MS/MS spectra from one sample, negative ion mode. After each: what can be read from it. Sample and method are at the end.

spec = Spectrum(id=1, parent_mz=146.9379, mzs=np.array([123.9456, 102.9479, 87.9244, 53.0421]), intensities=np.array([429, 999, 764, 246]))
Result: Reads as iron adduct ion (FeC2H3O4-). tR 127 s. Collision energy 57.

spec = Spectrum(id=2, parent_mz=144.0295, mzs=np.array([105.1129, 100.0032, 72.0082]), intensities=np.array([102, 999, 264]), ion=["", "C3H2NO3- (loss of C2H4O)", "C2H2NO2- (loss of C3H4O2)"])
Result: C5H6NO4-; most likely C5H7NO4 as [M-H]-. No structure assigned. tR 127 s. Collision energy 57.
Candidates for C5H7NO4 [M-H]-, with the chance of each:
  0.11 4,6-dihydroxypiperidine-2,3-dione, O=C1NC(O)CC(O)C1=O
  0.89 other

spec = Spectrum(id=3, parent_mz=405.2244, z="1-", mzs=np.array([405.2252, 315.1936, 285.1819, 184.1705, 130.0868]), intensities=np.array([943, 570, 649, 334, 999]), ion=["precursor", "", "C14H25N2O4-", "C11H22NO-", "C6H12NO2-"])
Result: C18H33N2O8-; most likely C18H34N2O8 as [M-H]-. No structure assigned. This scan alone may not settle the call. tR 127 s. Collision energy 57.

spec = Spectrum(id=4, parent_mz=243.1714, z="1-", mzs=np.array([243.1715, 199.1814, 167.8479, 130.0868, 129.1032, 56.0839]), intensities=np.array([999, 101, 19, 184, 25, 17]), ion=["precursor", "C11H23N2O- (loss of CO2)", "", "C6H12NO2-", "C6H13N2O-", ""])
Result: C12H23N2O3-; most likely C12H24N2O3 as [M-H]-. No structure assigned. tR 124 s. Collision energy 57.
Candidates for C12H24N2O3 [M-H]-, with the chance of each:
  0.30 Leucylleucine, CC(C)CC(N)C(=O)NC(CC(C)C)C(=O)O
  0.13 H-Leu-Ile-OH, CCC(C)C(NC(=O)C(N)CC(C)C)C(=O)O
  0.05 H-Ile-Leu-OH, CCC(C)C(N)C(=O)NC(CC(C)C)C(=O)O
  0.04 Isoleucylisoleucine, CCC(C)C(N)C(=O)NC(C(=O)O)C(C)CC
  0.48 other

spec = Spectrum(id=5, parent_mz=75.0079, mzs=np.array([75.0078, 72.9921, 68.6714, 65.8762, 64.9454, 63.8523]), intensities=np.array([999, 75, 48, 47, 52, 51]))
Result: Ion formula C2H3O3-; adduct and structure open. This scan alone may not settle the call. tR 124 s. Collision energy 57.

spec = Spectrum(id=6, parent_mz=259.0760, z="1-", mzs=np.array([259.0759, 231.1794, 218.9182, 215.0857, 211.0724, 167.0822, 153.0657, 127.0517, 112.0397, 84.0029, 82.0291, 65.0218]), intensities=np.array([999, 20, 21, 176, 78, 271, 22, 18, 27, 23, 115, 15]), ion=["precursor", "", "", "C9H15N2O2S- (loss of CO2)", "C9H11N2O4- (loss of CH4S)", "C8H11N2O2- (loss of C2H4O2S)", "C7H9N2O2-", "C5H7N2O2-", "C5H6NO2-", "", "C4H4NO-", ""])
Result: [M-H]- of C10H16N2O4S; probably PyroGlu-Met, CSCCC(NC(=O)C1CCC(=O)N1)C(=O)O or a near isomer. tR 128 s. Collision energy 57.
Candidates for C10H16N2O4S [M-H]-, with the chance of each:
  0.70 PyroGlu-Met, CSCCC(NC(=O)C1CCC(=O)N1)C(=O)O
  0.30 other

spec = Spectrum(id=7, parent_mz=268.1781, z="1-", mzs=np.array([268.1785, 260.0588, 251.1510, 226.1561, 184.9467, 169.0836, 154.1226, 153.1024, 139.0867, 136.0349, 135.0305, 126.0299, 111.0192, 92.0244]), intensities=np.array([939, 49, 71, 999, 44, 48, 48, 50, 57, 308, 380, 55, 183, 56]), ion=["precursor", "", "C12H19N4O2- (loss of NH3)", "C11H20N3O2- (loss of CH2N2)", "", "", "C9H16NO-", "C8H13N2O-", "C7H11N2O-", "", "C5H3N4O-", "C4H4N3O2-", "C4H3N2O2-", "C4H2N3-"])
Result: C12H22N5O2-; most likely C12H23N5O2 as [M-H]-. No structure assigned. tR 128 s. Collision energy 57.
Candidates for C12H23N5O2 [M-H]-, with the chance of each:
  0.31 cyclo(L-Leu-Arg), CC(C)CC1NC(=O)C(CCCNC(=N)N)NC1=O
  0.04 CCC(C)C1NC(=O)C(CCCNC(=N)N)NC1=O (in silico)
  0.65 other

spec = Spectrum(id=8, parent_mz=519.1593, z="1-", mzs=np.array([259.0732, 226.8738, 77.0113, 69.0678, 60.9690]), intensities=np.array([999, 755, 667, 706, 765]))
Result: Ion formula C20H31N4O8S2-; adduct and structure open. Another ion of the same compound would help confirm this. tR 126 s. Collision energy 57.

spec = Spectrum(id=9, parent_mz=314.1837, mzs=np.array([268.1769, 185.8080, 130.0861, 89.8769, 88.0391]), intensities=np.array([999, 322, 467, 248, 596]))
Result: Mass differences fit CH2O2 to 268.1769. Candidate ion formulas, none certain: C12H28NO8-, score 0.29. tR 128 s. Collision energy 57.

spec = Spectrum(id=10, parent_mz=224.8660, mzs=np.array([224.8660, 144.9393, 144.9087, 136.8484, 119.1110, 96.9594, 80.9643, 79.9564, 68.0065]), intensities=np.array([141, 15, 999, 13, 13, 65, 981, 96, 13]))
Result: Reads as inorganic or metal-containing ion. tR 124 s. Collision energy 57.

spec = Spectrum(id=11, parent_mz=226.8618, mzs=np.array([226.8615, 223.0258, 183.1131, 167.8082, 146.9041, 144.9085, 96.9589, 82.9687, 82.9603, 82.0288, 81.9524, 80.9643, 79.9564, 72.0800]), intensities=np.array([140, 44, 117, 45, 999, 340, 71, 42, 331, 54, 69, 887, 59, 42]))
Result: Reads as inorganic or metal-containing ion. The spectrum may be mixed. tR 125 s. Collision energy 57.

spec = Spectrum(id=12, parent_mz=425.2774, z="1-", mzs=np.array([425.2768, 277.7499, 213.1239, 169.1337, 122.0033, 116.0710, 58.9048]), intensities=np.array([999, 51, 258, 168, 64, 75, 53]), ion=["precursor", "", "C10H17N2O3-", "C9H17N2O-", "", "C5H10NO2-", ""])
Result: C21H37N4O5-; most likely C21H38N4O5 as [M-H]-. No structure assigned. tR 126 s. Collision energy 57.
Candidates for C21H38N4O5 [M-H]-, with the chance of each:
  0.11 CC(C)CC(NC(=O)C(N)C(C)C)C(=O)N1CCCC1C(=O)NC(C(=O)O)C(C)C
  0.05 CCC(C)C(NC(=O)C(N)C(C)C)C(=O)N1CCCC1C(=O)NC(C(=O)O)C(C)C (in silico)
  0.04 CC(C)CC(N)C(=O)NC(C(=O)N1CCCC1C(=O)NC(C(=O)O)C(C)C)C(C)C (in silico)
  0.03 CCC(C)C(N)C(=O)NC(C(=O)N1CCCC1C(=O)NC(C(=O)O)C(C)C)C(C)C (in silico)
  0.77 other

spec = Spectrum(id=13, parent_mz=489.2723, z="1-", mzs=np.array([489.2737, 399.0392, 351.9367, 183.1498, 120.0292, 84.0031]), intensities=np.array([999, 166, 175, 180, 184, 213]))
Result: Tentative composition C25H37N4O6-. This scan alone may not settle the call. tR 129 s. Collision energy 57.

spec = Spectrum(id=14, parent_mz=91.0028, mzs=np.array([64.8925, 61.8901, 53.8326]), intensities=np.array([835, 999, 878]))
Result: Reads as inorganic or metal-containing ion. This scan alone may not settle the call. tR 125 s. Collision energy 57.

spec = Spectrum(id=15, parent_mz=112.9848, mzs=np.array([112.9846, 68.9948]), intensities=np.array([45, 999]), ion=["precursor", "CF3- (loss of CO2)"])
Result: Likely Trifluoroacetic acid, O=C(O)C(F)(F)F (C2HF3O2, [M-H]-). This scan alone may not settle the call. tR 125 s. Collision energy 57.
Candidates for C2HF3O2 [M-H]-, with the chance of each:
  0.77 Trifluoroacetic acid, O=C(O)C(F)(F)F
  0.23 other

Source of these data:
Instrument: Thermo Q Exactive HF hybrid Orbitrap
Material: bacterial growth medium
Run type: medium control
Medium: Brain Heart Infusion
Dose: 20 µM
Sample metadata: chromatography: HILIC; ACQUITY UPLC BEH Amide (150 x 2.1mm,1.7um); sample source: bacterial growth media
Data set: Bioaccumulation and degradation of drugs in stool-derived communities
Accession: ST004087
